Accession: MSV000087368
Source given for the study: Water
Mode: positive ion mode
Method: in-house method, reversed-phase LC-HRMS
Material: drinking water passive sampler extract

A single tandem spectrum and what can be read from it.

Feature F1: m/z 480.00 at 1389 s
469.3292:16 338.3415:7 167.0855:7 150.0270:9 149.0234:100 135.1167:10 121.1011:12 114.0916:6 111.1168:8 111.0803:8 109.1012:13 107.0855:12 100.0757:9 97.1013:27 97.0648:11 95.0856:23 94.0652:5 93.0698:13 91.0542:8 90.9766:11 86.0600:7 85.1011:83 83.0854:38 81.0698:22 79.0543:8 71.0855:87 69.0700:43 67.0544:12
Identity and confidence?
Likely inorganic or metal-containing ion. This scan alone may not settle the call.
